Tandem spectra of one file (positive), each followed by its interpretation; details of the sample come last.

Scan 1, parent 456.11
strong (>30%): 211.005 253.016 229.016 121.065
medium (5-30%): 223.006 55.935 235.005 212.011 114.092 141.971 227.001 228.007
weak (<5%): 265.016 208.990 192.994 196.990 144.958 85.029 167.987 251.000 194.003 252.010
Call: By mass alone: 121.065 C8H9O+, 114.092 C6H12NO+. Eluted at 2.1 min.

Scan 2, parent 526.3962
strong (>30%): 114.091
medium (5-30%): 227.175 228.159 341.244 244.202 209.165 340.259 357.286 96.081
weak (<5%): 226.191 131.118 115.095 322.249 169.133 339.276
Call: By mass alone: 114.091 C6H12NO+, 96.081 C6H10N+. Eluted at 2.0 min.

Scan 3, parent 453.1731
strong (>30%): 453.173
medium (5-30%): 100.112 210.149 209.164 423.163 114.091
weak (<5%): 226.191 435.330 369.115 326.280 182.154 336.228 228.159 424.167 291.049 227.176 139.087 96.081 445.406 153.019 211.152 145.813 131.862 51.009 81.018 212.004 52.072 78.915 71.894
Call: By mass alone: 139.087 C7H11N2O+, 114.091 C6H12NO+, 100.112 C6H14N+. Eluted at 2.0 min.

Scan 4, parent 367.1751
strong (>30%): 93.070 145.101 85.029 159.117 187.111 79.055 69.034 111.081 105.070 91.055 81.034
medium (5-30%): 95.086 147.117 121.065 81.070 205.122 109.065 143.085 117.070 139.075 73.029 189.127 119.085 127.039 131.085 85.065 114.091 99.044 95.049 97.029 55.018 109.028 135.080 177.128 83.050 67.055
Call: By mass alone: 159.117 C12H15+, 93.070 C7H9+, 85.029 C4H5O2+. Eluted at 2.1 min.

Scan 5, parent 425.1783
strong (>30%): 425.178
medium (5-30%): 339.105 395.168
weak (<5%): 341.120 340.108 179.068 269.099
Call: No annotation. Eluted at 2.0 min.

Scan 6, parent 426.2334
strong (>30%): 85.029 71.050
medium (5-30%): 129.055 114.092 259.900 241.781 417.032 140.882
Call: By mass alone: 114.092 C6H12NO+, 85.029 C4H5O2+, 71.050 C4H7O+. Eluted at 2.0 min.

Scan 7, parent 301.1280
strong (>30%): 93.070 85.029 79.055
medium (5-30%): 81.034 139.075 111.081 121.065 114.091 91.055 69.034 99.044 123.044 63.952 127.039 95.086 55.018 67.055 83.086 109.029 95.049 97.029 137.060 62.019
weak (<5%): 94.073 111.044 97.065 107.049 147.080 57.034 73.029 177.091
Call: By mass alone: 93.070 C7H9+, 85.029 C4H5O2+, 79.055 C6H7+. Eluted at 2.0 min.

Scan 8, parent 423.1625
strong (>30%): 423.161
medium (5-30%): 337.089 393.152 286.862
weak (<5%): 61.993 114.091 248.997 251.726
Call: By mass alone: 114.091 C6H12NO+. Eluted at 2.0 min.

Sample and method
Sample origin: Euphorbiaceae
Instrument: Q-Exactive Plus
Preparation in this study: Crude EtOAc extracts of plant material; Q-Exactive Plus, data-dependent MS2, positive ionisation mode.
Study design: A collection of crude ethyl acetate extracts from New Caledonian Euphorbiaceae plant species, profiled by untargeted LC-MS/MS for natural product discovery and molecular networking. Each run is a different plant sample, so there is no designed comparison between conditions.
Method: Q-Exactive Plus, ddMS2, positive mode
Setting: New Caledonia
Extract: ethyl acetate
Material: plant crude extract
Study: New Caledonian Euphorbiaceae part1
